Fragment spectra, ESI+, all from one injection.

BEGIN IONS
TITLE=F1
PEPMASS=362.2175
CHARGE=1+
55.0548 268 C4H7+
57.0341 211 C3H5O+
59.0497 208 C3H7O+
67.0548 211 C5H7+
69.0703 195 C5H9+
71.0495 324 C4H7O+
73.0652 184 C4H9O+
79.0545 129 C6H7+
85.0651 314 C5H9O+
95.0856 132 C7H11+
97.0650 884 C6H9O+
99.0442 999 C5H7O2+
101.0600 387 C5H9O2+
107.9670 527
111.0806 322 C7H11O+
113.0600 488 C6H9O2+
115.0758 197 C6H11O2+
123.0808 319
131.0706 118 C6H11O3+
141.0914 130 C8H13O2+
217.1231 264 C14H17O2+
287.1641 168
END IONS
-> Best ion formula, uncertain: C17H32NO7+. It comes off at 4.9 min.

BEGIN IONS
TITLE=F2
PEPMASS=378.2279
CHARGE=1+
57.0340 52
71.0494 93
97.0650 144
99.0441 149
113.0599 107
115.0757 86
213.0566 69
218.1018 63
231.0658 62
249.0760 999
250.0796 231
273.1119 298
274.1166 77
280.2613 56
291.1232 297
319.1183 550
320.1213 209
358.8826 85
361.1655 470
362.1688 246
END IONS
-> Ion formula C21H32NO5+; adduct and structure open. This scan alone may not settle the call. Some main peaks are unassigned, so the spectrum may be mixed. It comes off at 4.9 min.

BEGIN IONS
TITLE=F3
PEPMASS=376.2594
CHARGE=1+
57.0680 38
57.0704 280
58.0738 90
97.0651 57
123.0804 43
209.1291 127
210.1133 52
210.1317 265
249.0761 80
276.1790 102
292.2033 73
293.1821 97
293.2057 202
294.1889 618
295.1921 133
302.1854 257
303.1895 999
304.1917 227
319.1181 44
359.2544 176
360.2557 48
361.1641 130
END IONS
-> Ion formula C21H34N3O3+; adduct and structure open. This scan alone may not settle the call. Some main peaks are unassigned, so the spectrum may be mixed. It comes off at 4.9 min.

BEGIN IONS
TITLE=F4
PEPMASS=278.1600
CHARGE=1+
55.0549 91 C4H7+
57.0340 130 C3H5O+
69.0703 147 C5H9+
81.0701 76 C6H9+
97.0649 971 C6H9O+
101.0599 128 C5H9O2+
107.9670 999
109.0648 71 C7H9O+
111.0445 69 C6H7O2+
113.0602 61 C6H9O2+
115.0757 994 C6H11O2+
121.1020 61 C9H13+
123.0806 222
125.0599 272 C7H9O2+
134.0984 58
137.0971 77 C9H13O+
141.0923 69 C8H13O2+
149.0239 92 C8H5O3+
165.0920 64 C10H13O2+
169.0860 88 C9H13O3+
203.7590 61
273.7301 62
END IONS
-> C12H24NO6+; most likely C12H20O6 as [M+NH4]+. No structure assigned. It comes off at 4.9 min.

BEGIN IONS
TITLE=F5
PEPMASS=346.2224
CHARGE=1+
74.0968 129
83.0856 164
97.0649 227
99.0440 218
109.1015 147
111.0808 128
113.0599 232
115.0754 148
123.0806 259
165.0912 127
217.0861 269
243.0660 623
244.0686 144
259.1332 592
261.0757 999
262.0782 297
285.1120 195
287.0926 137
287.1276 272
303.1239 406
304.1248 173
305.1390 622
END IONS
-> Ion formula C17H32NO6+; adduct and structure open. This scan alone may not settle the call. Some main peaks are unassigned, so the spectrum may be mixed. It comes off at 5.0 min.

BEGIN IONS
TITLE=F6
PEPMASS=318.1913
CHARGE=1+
59.0497 105 C3H7O+
69.0703 69 C5H9+
81.0702 119 C6H9+
95.0857 140 C7H11+
97.0651 520 C6H9O+
99.0442 161 C5H7O2+
99.0806 161 C6H11O+
101.0600 186 C5H9O2+
109.1010 79 C8H13+
111.0445 90 C6H7O2+
111.0807 92 C7H11O+
113.0599 346 C6H9O2+
115.0757 276 C6H11O2+
121.0650 247 C8H9O+
123.0808 151
125.0599 132 C7H9O2+
125.0967 79 C8H13O+
127.0756 79 C7H11O2+
137.0964 74 C9H13O+
139.0757 87 C8H11O2+
169.0860 96 C9H13O3+
201.1028 999
END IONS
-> C15H28NO6+; most likely C15H24O6 as [M+NH4]+. No structure assigned. This scan alone may not settle the call. It comes off at 5.0 min.

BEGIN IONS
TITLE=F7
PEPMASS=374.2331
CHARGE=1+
95.0855 135 C7H11+
97.0650 167 C6H9O+
101.0596 115 C5H9O2+
109.1015 98 C8H13+
111.0806 115 C7H11O+
113.0598 96 C6H9O2+
115.0756 117 C6H11O2+
123.0808 127
135.0812 116 C9H11O+
163.0758 192 C10H11O2+
219.1023 130 C13H15O3+
241.1223 115 C16H17O2+
251.1074 237
259.1330 165 C16H19O3+
269.1173 662
270.1210 188
287.1281 999 C17H19O4+ (loss of C5H13N)
288.1311 225
301.1802 167 C19H25O3+ (loss of C3H7NO)
302.1852 144
329.1749 726 C20H25O4+ (loss of C2H7N)
330.1773 291
END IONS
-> Best ion formula, uncertain: C22H32NO4+. Another ion of the same compound would help confirm this. It comes off at 5.0 min.

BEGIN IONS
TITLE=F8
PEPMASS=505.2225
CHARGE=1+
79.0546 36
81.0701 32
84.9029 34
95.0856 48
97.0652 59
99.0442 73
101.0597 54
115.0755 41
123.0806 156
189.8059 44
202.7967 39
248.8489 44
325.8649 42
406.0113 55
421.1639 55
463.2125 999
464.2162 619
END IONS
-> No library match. No formula scored well. Precursor loses C2H2O to 463.2125. By mass alone: 101.0597 C5H9O2+, 99.0442 C5H7O2+, 97.0652 C6H9O+. It comes off at 5.0 min.

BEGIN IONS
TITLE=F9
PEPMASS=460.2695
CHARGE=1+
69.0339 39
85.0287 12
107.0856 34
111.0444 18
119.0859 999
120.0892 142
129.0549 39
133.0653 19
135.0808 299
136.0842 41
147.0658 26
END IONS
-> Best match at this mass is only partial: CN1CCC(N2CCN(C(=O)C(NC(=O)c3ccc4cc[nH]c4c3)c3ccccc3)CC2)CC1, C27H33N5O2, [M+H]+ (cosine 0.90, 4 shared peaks). No formula scored well. By mass alone: 135.0808 C9H11O+, 119.0859 C9H11+. It comes off at 5.1 min.

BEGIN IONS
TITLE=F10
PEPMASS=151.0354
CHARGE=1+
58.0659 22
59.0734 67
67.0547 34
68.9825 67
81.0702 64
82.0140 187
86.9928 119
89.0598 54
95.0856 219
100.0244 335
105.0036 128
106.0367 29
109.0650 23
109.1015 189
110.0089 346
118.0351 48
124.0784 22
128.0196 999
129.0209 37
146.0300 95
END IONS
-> Reads as magnesium adduct ion (MgC5H7N2O2+). It comes off at 5.1 min.

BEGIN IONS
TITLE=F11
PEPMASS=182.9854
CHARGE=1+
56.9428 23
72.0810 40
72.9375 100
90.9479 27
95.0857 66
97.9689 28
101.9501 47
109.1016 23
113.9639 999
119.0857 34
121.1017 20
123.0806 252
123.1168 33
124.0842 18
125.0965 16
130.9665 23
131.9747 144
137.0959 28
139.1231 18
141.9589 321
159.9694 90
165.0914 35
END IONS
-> Reads as iron adduct ion (FeC5H7N2O2+). It comes off at 5.2 min.

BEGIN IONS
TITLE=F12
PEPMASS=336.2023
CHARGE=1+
59.0496 183 C3H7O+
69.0703 154 C5H9+
73.0651 149 C4H9O+
81.0702 148 C6H9+
85.0285 140 C4H5O2+
95.0858 270 C7H11+
97.0650 999 C6H9O+
99.0443 323 C5H7O2+
101.0599 931 C5H9O2+
109.0649 519 C7H9O+
111.0446 272 C6H7O2+
111.0809 127 C7H11O+
115.0756 839 C6H11O2+
121.1017 121 C9H13+
123.0807 772
125.0600 374 C7H9O2+
137.0965 149 C9H13O+
139.0757 126 C8H11O2+
141.0914 108 C8H13O2+
169.0860 288 C9H13O3+
247.1322 109
276.0758 145
END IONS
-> C15H30NO7+; most likely C15H26O7 as [M+NH4]+. No structure assigned. It comes off at 5.3 min.

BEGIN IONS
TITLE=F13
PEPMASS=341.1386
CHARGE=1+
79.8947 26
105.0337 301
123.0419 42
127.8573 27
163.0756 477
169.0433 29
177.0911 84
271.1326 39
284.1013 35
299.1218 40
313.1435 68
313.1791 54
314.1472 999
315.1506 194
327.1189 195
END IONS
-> Best ion formula, uncertain: C20H21O5+. This scan alone may not settle the call. Some main peaks are unassigned, so the spectrum may be mixed. It comes off at 5.3 min.

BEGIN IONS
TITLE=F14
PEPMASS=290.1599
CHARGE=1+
95.0857 71 C7H11+
97.0650 138 C6H9O+
99.0443 57 C5H7O2+
101.0598 223 C5H9O2+
109.0649 139 C7H9O+
111.0443 147 C6H7O2+
111.0810 57 C7H11O+
121.1017 110 C9H13+
123.0807 134
123.1169 54 C9H15+
127.0756 324 C7H11O2+
139.0759 70 C8H11O2+
139.1120 160 C9H15O+
157.1220 79 C9H17O2+
163.0752 61 C10H11O2+
167.1076 191 C10H15O2+
169.0862 999 C9H13O3+
185.1176 87 C10H17O3+
209.1183 66 C12H17O3+ (loss of CH7NO3)
218.1303 57
227.1280 134 C12H19O4+ (loss of CH5NO2)
247.1324 161
END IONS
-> C13H24NO6+; most likely C13H20O6 as [M+NH4]+. No structure assigned. It comes off at 5.3 min.
Ranked candidates for C13H20O6 [M+NH4]+: 0.05 6,8-dioxotridecanedioic acid, O=C(O)CCCCC(=O)CC(=O)CCCCC(=O)O | 0.03 CCC1CC(=O)OC(C)CC(=O)OC(C)CC(=O)O1 | 0.03 CC(C)(CC(=O)CC(=O)CC(C)(C)C(=O)O)C(=O)O (in silico) | 0.89 other

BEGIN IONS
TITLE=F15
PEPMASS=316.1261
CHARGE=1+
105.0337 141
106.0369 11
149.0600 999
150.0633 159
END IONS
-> C18H19O5+; most likely C18H18O5 as [M+H]+. No structure assigned. What was isolated is the M+1 isotope of that ion. It comes off at 5.3 min.

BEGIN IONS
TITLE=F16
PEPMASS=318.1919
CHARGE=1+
69.0701 258 C5H9+
95.0856 438 C7H11+
97.0650 681 C6H9O+
99.0442 582 C5H7O2+
101.0600 451 C5H9O2+
109.0647 259 C7H9O+
109.1016 331 C8H13+
113.0602 214 C6H9O2+
115.0756 301 C6H11O2+
123.0808 325
149.0599 318 C9H9O2+
150.0629 623
151.0649 281
151.0766 324 C9H11O2+
193.0860 608
225.1124 202 C12H17O4+ (loss of C3H11NO2)
229.1232 210 C15H17O2+ (loss of H11NO4)
239.1062 275
247.1327 224 C15H19O3+ (loss of H9NO3)
257.1171 270
275.1279 999
276.1311 406
END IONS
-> C15H28NO6+; most likely C15H24O6 as [M+NH4]+. No structure assigned. This scan alone may not settle the call. It comes off at 5.3 min.

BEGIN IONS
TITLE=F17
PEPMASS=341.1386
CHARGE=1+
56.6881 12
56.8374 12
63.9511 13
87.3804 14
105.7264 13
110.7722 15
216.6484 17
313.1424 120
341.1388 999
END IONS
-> Ion formula C20H21O5+; adduct and structure open. This scan alone may not settle the call. It comes off at 5.3 min.

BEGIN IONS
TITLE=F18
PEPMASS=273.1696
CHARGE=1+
57.0705 37
69.0339 395 C4H5O+
95.0856 41 C7H11+
97.0648 50 C6H9O+
99.0442 35
101.0599 45 C5H9O2+
109.0652 35
111.0442 79 C6H7O2+
111.0802 34
113.0597 45 C6H9O2+
115.0392 999 C5H7O3+
116.0428 33
123.0806 44
123.1169 24
137.0965 25
167.1068 57 C10H15O2+
171.1020 442 C9H15O3+
172.1054 29
193.1231 41 C12H17O2+ (loss of C2H8O3)
219.1012 25
221.1170 28
239.1270 31
END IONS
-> Tentatively dibutyl oxolane-2,5-dicarboxylate, CCCCOC(=O)C1CCC(C(=O)OCCCC)O1 (C14H24O5, [M+H]+). It comes off at 5.3 min.
Ranked candidates for C14H24O5 [M+H]+: 0.52 dibutyl oxolane-2,5-dicarboxylate, CCCCOC(=O)C1CCC(C(=O)OCCCC)O1 | 0.06 bis(2-methylpropyl) oxolane-2,5-dicarboxylate, CC(C)COC(=O)C1CCC(C(=O)OCC(C)C)O1 | 0.42 other

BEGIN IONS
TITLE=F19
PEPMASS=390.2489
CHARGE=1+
71.0860 108 C5H11+
97.0650 107 C6H9O+
99.0442 545 C5H7O2+
101.0597 125 C5H9O2+
109.0650 457 C7H9O+
109.1015 95 C8H13+
111.0806 92 C7H11O+
123.0806 154
125.0600 116 C7H9O2+
137.0599 109 C8H9O2+
149.0235 683 C8H5O3+
153.0549 113 C8H9O3+
169.0856 168 C9H13O3+
171.0663 89 C8H11O4+
181.0499 859 C9H9O4+
183.0655 213 C9H11O4+
197.0812 381 C10H13O4+
225.0757 999
239.1283 111
243.0861 348
299.1494 829
355.2124 179 C19H31O6+ (loss of H2O + NH3)
END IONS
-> Best ion formula, uncertain: C19H36NO7+. This scan alone may not settle the call. It comes off at 5.4 min.

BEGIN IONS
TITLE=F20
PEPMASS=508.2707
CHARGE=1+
112.0396 91 C5H6NO2+
123.0809 27
126.0553 329 C6H8NO2+
140.0346 226 C6H6NO3+
168.1022 315 C9H14NO2+
169.1055 25
178.0869 23
184.0971 100 C9H14NO3+
196.0979 60 C10H14NO3+
253.1232 33
255.1375 31
257.1547 18
271.1327 69 C17H19O3+
298.1924 18
313.1792 114
314.1852 27
325.1802 403 C21H25O3+
326.1833 59
341.1751 999 C21H25O4+
342.1790 109
382.2391 16
420.2163 25
END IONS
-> Best ion formula, uncertain: C30H38NO6+. Another ion of the same compound would help confirm this. It comes off at 5.5 min.

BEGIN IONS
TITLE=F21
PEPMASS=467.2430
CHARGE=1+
137.0601 24
189.0914 45 C12H13O2+
193.0870 45 C11H13O3+
193.1231 35
205.0864 95 C12H13O3+
205.1226 33
217.0857 39
220.1456 61
231.1380 64 C15H19O2+
259.1332 125 C16H19O3+
260.1362 41
325.1438 35
341.1387 96 C20H21O5+
342.1423 38
355.1530 37
355.1912 67 C22H27O4+
365.1730 29
383.1857 999 C23H27O5+ (loss of C5H8O)
384.1893 417
385.1928 32
425.2328 239 C26H33O5+ (loss of C2H2O)
426.2369 125
END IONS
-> Best ion formula, uncertain: C28H35O6+. It comes off at 5.5 min.

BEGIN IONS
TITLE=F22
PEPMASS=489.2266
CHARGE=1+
97.0649 45 C6H9O+
99.0439 59 C5H7O2+
113.0598 31
121.1016 37
123.0807 69
193.0853 37
259.2012 32
291.1589 46 C17H23O4+
361.4227 35
404.1618 103
405.1703 220 C25H25O5+ (loss of C3H9NaO)
406.1727 37
446.1698 117 C25H27NaO6+•
447.2173 999 C28H31O5+ (loss of H3NaO)
448.2205 207
489.2208 48 precursor
END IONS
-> Best ion formula, uncertain: C28H34NaO6+. Another ion of the same compound would help confirm this. It comes off at 5.5 min.

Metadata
Organism: Homo sapiens
Instrument: Q Exactive
Preparation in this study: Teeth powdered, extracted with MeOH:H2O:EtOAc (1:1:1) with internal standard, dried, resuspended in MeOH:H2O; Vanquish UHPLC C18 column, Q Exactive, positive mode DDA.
Treatment: peroxymonosulfate bleaching
Material: tooth crown (enamel and dentin)
Method: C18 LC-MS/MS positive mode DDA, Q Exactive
Project: phase 3 300 human teeth samples
